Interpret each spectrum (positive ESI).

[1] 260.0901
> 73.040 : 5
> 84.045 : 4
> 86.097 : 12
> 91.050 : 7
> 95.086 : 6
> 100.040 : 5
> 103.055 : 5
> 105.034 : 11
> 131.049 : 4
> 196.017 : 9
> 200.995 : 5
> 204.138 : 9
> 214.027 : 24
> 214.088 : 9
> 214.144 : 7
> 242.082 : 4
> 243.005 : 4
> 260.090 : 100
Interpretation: Mass differences fit C5H7NO3 to 131.049. By mass alone: 131.049 C9H7O+, 103.055 C8H7+, 100.040 C4H6NO2+, 95.086 C7H11+, 86.097 C5H12N+, 84.045 C4H6NO+. Often a marker: 86.097 (leucine or isoleucine immonium), 84.045 (glutamate or glutamine fragment); isomers are possible. Retention time: 12.1 min.

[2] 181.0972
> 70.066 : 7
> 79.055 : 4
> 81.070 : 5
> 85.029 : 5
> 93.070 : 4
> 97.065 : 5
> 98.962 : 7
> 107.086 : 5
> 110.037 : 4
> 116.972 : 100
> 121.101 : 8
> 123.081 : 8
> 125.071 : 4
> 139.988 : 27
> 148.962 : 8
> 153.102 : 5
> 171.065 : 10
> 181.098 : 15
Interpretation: Tentative composition C9H13N2O2+. Some main peaks are unassigned, so the spectrum may be mixed. Retention time: 11.8 min.

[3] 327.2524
> 81.071 : 5 [C6H9+]
> 95.086 : 6 [C7H11+]
> 109.101 : 3
> 117.055 : 100 [C5H9O3+]
> 182.060 : 4
> 197.071 : 24
> 199.087 : 7
> 215.081 : 5
> 225.066 : 15
> 243.077 : 9
> 271.071 : 8
> 327.251 : 4 [C19H35O4+ (precursor)]
Interpretation: Tentative composition C19H35O4+. Retention time: 12.0 min.

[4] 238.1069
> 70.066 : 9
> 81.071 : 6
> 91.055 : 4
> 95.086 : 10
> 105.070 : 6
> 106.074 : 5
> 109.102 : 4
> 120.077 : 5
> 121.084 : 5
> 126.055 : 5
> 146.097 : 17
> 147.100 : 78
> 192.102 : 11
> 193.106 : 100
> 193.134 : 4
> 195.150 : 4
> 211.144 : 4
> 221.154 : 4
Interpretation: Likely formula C12H15NO4 ([M+H]+, ion C12H16NO4+). Some main peaks are unassigned, so the spectrum may be mixed. Retention time: 11.8 min.

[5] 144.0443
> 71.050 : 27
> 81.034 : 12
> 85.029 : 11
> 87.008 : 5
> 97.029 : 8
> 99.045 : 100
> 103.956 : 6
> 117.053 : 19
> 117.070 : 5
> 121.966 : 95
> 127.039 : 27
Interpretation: Tentative composition C9H6NO+. This spectrum alone may not be enough to confirm it. Some main peaks are unassigned, so the spectrum may be mixed. Retention time: 11.6 min.

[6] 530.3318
> 70.066 : 28 [C4H8N+]
> 79.055 : 24 [C6H7+]
> 81.070 : 92 [C6H9+]
> 83.086 : 23 [C6H11+]
> 86.097 : 21 [C5H12N+]
> 91.055 : 27 [C7H7+]
> 93.070 : 43 [C7H9+]
> 95.086 : 100 [C7H11+]
> 105.070 : 34 [C8H9+]
> 107.086 : 32 [C8H11+]
> 109.102 : 43 [C8H13+]
> 119.086 : 33 [C9H11+]
> 121.101 : 38 [C9H13+]
> 131.086 : 23 [C10H11+]
> 133.101 : 28 [C10H13+]
> 135.117 : 33 [C10H15+]
> 145.101 : 24 [C11H13+]
> 147.117 : 22 [C11H15+]
Interpretation: Tentative composition C27H48NO9+. Retention time: 12.0 min.

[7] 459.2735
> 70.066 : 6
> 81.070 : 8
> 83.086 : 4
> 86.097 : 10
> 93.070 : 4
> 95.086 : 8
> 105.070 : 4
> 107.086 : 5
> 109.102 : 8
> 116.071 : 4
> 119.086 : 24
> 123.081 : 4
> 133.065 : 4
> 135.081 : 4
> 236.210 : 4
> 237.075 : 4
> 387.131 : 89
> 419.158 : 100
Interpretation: Tentative composition C27H39O6+. This spectrum alone may not be enough to confirm it. Some main peaks are unassigned, so the spectrum may be mixed. Retention time: 11.9 min.

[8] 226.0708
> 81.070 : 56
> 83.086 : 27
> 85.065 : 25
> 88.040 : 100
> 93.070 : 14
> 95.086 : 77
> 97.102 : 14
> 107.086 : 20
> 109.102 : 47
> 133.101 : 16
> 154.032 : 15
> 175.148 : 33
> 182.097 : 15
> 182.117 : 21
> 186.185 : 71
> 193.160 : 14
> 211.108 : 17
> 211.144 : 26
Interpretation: By mass alone: 95.086 C7H11+, 93.070 C7H9+, 88.040 C3H6NO2+, 83.086 C6H11+, 81.070 C6H9+. Retention time: 12.1 min.

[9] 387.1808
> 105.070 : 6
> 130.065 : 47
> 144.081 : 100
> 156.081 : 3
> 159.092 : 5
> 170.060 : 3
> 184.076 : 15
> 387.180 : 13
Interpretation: Candidate ion formulas, none certain: C23H23N4O2+ (100% of fragment height); C15H27N6O4S+ (100% of fragment height). If right, neutral C23H22N4O2, [M+H]+. If C23H23N4O2+: assigned ions: 184.076 C12H10NO+, 159.092 C10H11N2+, 144.081 C10H10N+, 130.065 C9H8N+, 105.070 C8H9+. Retention time: 11.7 min.

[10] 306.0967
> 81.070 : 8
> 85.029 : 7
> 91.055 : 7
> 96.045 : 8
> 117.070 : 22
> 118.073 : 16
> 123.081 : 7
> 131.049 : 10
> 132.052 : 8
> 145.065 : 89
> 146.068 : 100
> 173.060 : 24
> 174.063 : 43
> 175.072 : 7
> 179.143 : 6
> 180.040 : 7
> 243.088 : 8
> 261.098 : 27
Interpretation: Tentative composition C15H16NO6+. A better scan would help confirm this. Retention time: 11.9 min.

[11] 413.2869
> 70.066 : 15 [C4H8N+]
> 72.082 : 100 [C4H10N+]
> 82.066 : 12 [C5H8N+]
> 86.097 : 37 [C5H12N+]
> 98.084 : 10
> 99.092 : 61 [C5H11N2+]
> 100.076 : 15 [C5H10NO+]
> 116.071 : 7 [C5H10NO2+]
> 128.107 : 16 [C7H14NO+]
> 130.050 : 8 [C5H8NO3+]
> 141.114 : 10 [C6H13N4+]
> 142.098 : 8 [C6H12N3O+]
> 162.022 : 7
> 238.164 : 9
> 284.168 : 13
> 353.254 : 18 [C18H33N4O3+ (loss of CH4N2O)]
> 395.276 : 52 [C19H35N6O3+ (loss of H2O)]
> 413.287 : 48 [C19H37N6O4+ (precursor)]
Interpretation: [M+H]+ of C19H36N6O4; probably Leupeptin analogue LVR (or VLR), CC(=O)NC(CC(C)C)C(=O)NC(C(=O)NC(C=O)CCCN=C(N)N)C(C)C or a near isomer. Retention time: 11.9 min.

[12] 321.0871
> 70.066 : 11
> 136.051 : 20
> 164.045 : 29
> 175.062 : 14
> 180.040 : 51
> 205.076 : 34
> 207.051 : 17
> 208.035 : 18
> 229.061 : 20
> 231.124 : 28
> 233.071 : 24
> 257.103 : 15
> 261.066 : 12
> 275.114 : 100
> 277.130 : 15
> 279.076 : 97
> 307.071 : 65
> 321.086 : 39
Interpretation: Mass differences fit C2H2O to 279.076, C2H4O2 to 261.066. By mass alone: 164.045 C7H6N3O2+. Retention time: 12.1 min.

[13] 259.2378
> 71.086 : 10 [C5H11+]
> 73.040 : 44 [C2H5N2O+]
> 85.102 : 4 [C6H13+]
> 87.056 : 2 [C3H7N2O+]
> 91.051 : 51 [C2H7N2O2+]
> 198.222 : 12 [C13H28N+ (loss of CH3NO2)]
> 201.233 : 5 [C12H29N2+ (loss of C2H2O2)]
> 241.227 : 22 [C14H29N2O+ (loss of H2O)]
> 259.238 : 100 [C14H31N2O2+ (precursor)]
Interpretation: Likely formula C14H30N2O2 ([M+H]+, ion C14H31N2O2+). Retention time: 11.7 min.

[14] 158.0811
> 70.066 : 14 [C4H8N+ (loss of C3H4O3)]
> 84.045 : 11 [C4H6NO+ (loss of C3H6O2)]
> 84.081 : 26 [C5H10N+ (loss of C2H2O3)]
> 86.061 : 7 [C4H8NO+ (loss of C3H4O2)]
> 86.097 : 16 [C5H12N+ (loss of C2O3)]
> 88.040 : 13 [C3H6NO2+ (loss of C4H6O)]
> 90.019 : 41 [C2H4NO3+ (loss of C5H8)]
> 98.061 : 13 [C5H8NO+ (loss of C2H4O2)]
> 99.081 : 16 [C6H11O+ (loss of CHNO2)]
> 102.019 : 13 [C3H4NO3+ (loss of C4H8)]
> 102.055 : 8 [C4H8NO2+ (loss of C3H4O)]
> 102.092 : 100 [C5H12NO+ (loss of C2O2)]
> 112.076 : 42 [C6H10NO+ (loss of CH2O2)]
> 112.112 : 45
> 116.071 : 14 [C5H10NO2+ (loss of C2H2O)]
> 130.065 : 31
> 140.071 : 7 [C7H10NO2+ (loss of H2O)]
> 158.081 : 44 [C7H12NO3+ (precursor)]
Interpretation: Likely formula C7H11NO3 ([M+H]+, ion C7H12NO3+). Retention time: 11.7 min.

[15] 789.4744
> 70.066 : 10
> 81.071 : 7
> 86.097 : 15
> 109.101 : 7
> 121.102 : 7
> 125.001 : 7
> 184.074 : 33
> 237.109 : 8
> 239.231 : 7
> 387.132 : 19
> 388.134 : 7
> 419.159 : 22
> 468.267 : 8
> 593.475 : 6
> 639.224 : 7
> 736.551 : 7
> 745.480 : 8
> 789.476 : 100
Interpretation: By mass alone: 121.102 C9H13+, 109.101 C8H13+, 86.097 C5H12N+. Retention time: 12.0 min.

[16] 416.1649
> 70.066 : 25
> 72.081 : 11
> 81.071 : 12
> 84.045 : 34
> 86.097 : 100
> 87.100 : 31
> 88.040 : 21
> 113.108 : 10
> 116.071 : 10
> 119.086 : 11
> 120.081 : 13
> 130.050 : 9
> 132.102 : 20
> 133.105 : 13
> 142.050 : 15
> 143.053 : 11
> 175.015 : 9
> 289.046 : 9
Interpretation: By mass alone: 142.050 C6H8NO3+, 132.102 C6H14NO2+, 130.050 C5H8NO3+, 120.081 C8H10N+, 119.086 C9H11+, 116.071 C5H10NO2+, 113.108 C6H13N2+, 86.097 C5H12N+, 84.045 C4H6NO+. Often a marker: 86.097 (leucine or isoleucine immonium), 84.045 (glutamate or glutamine fragment); isomers are possible. Retention time: 12.0 min.

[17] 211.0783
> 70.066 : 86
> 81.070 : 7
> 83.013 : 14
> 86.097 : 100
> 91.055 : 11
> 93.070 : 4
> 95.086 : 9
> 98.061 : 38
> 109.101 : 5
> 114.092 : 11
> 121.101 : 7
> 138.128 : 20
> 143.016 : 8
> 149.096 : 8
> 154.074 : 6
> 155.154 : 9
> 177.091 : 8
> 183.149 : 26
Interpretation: By mass alone: 149.096 C10H13O+, 121.101 C9H13+, 109.101 C8H13+, 95.086 C7H11+, 91.055 C7H7+, 81.070 C6H9+. Retention time: 11.9 min.

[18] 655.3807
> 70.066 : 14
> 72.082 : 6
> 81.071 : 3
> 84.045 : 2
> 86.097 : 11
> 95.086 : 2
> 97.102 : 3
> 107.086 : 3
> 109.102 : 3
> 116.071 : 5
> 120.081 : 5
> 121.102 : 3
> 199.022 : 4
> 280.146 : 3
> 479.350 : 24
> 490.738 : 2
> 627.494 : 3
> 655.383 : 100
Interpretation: Mass differences fit C6H8O6 to 479.350. By mass alone: 121.102 C9H13+, 120.081 C8H10N+, 109.102 C8H13+, 107.086 C8H11+, 97.102 C7H13+, 86.097 C5H12N+. Often a marker: 120.081 (phenylalanine immonium), 86.097 (leucine or isoleucine immonium); isomers are possible. Retention time: 11.6 min.

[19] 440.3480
> 70.066 : 59 [C4H8N+]
> 81.070 : 12 [C6H9+]
> 83.086 : 9 [C6H11+]
> 93.070 : 5 [C7H9+]
> 95.086 : 13 [C7H11+]
> 97.102 : 6 [C7H13+]
> 107.086 : 5 [C8H11+]
> 109.101 : 7 [C8H13+]
> 113.071 : 51 [C5H9N2O+]
> 114.055 : 14 [C5H8NO2+]
> 115.087 : 22 [C5H11N2O+]
> 116.071 : 4
> 121.101 : 10 [C9H13+]
> 135.117 : 7 [C10H15+]
> 159.076 : 100 [C6H11N2O3+]
> 265.253 : 7 [C18H33O+]
> 308.136 : 4
> 423.321 : 29 [C24H43N2O4+ (loss of NH3)]
Interpretation: A weak lead: FA 18:1 amide of citrulline, C24H45N3O4, [M+H]+. Retention time: 12.0 min.

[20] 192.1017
> 91.055 : 4 [C7H7+]
> 103.055 : 5 [C8H7+ (loss of C3H7NO2)]
> 105.070 : 15 [C8H9+ (loss of C3H5NO2)]
> 118.065 : 14 [C8H8N+ (loss of C3H6O2)]
> 119.073 : 14 [C8H9N+•]
> 120.081 : 13 [C8H10N+ (loss of C3H4O2)]
> 128.019 : 3
> 129.070 : 6 [C10H9+ (loss of CH5NO2)]
> 146.060 : 3
> 146.096 : 100 [C10H12N+ (loss of CH2O2)]
> 192.102 : 24 [C11H14NO2+ (precursor)]
Interpretation: [M+H-H2O]+ of C11H15NO3; probably 2-[(2-hydroxy-2-phenylethyl)amino]propanoic acid, CC(NCC(O)c1ccccc1)C(=O)O or a near isomer. Retention time: 12.1 min.
Possible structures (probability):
2-[(2-hydroxy-2-phenylethyl)amino]propanoic acid, CC(NCC(O)c1ccccc1)C(=O)O as [M+H-H2O]+, p=31%
2-[[(E)-2-phenylethenyl]amino]propanoic acid, CC(NC=Cc1ccccc1)C(=O)O as [M+H]+, p=8%
2-(1,3-dihydroisoindol-2-yl)propanoic acid, CC(C(=O)O)N1Cc2ccccc2C1 as [M+H]+, p=4%
other, p=57%

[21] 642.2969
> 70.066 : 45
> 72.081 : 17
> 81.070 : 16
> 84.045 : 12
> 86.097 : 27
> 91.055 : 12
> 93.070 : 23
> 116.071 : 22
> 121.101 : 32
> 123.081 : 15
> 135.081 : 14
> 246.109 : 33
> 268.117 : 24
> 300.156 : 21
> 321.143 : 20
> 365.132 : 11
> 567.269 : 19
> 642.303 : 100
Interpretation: By mass alone: 135.081 C9H11O+, 121.101 C9H13+, 116.071 C5H10NO2+, 93.070 C7H9+, 91.055 C7H7+, 86.097 C5H12N+, 84.045 C4H6NO+, 81.070 C6H9+. Often a marker: 91.055 (benzyl or tropylium), 86.097 (leucine or isoleucine immonium), 84.045 (glutamate or glutamine fragment); isomers are possible. Retention time: 11.8 min.

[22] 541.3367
> 79.055 : 42 [C6H7+]
> 81.034 : 37 [C5H5O+]
> 81.070 : 100 [C6H9+]
> 91.055 : 46 [C7H7+]
> 93.070 : 64 [C7H9+]
> 95.086 : 88 [C7H11+]
> 97.029 : 45 [C5H5O2+]
> 105.070 : 52 [C8H9+]
> 107.086 : 59 [C8H11+]
> 109.102 : 56 [C8H13+]
> 119.086 : 44 [C9H11+]
> 121.101 : 63 [C9H13+]
> 131.086 : 37 [C10H11+]
> 133.101 : 55 [C10H13+]
> 135.117 : 56 [C10H15+]
> 145.101 : 40 [C11H13+]
> 147.117 : 38 [C11H15+]
> 155.034 : 37 [C7H7O4+]
Interpretation: Tentative composition C29H49O9+. Retention time: 12.1 min.

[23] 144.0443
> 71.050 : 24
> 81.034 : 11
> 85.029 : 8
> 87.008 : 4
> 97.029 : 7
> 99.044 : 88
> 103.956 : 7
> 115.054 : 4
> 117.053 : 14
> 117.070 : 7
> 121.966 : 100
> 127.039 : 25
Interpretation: By mass alone: 81.034 C5H5O+. Retention time: 12.0 min.

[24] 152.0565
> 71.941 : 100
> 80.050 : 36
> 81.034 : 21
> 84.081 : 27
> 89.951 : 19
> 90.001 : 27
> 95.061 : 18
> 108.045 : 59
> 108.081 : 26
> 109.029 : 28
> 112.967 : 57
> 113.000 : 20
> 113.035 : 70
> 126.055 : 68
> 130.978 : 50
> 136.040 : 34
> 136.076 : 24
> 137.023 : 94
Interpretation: By mass alone: 113.035 C4H5N2O2+, 109.029 C6H5O2+, 95.061 C5H7N2+. Retention time: 11.8 min.

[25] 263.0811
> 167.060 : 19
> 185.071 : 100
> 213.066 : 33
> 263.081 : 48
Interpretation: Composition C16H11N2O2+; not identified further. Retention time: 12.0 min.

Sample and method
Organism or sample type: Streptomyces cattleya
Mass spectrometer: Q Exactive
Study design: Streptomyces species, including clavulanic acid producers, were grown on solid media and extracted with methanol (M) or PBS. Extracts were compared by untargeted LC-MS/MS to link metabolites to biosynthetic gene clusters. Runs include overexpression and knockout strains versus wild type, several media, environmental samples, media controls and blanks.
Sample: genotype: wild type; medium: R5A; extract: methanol
Data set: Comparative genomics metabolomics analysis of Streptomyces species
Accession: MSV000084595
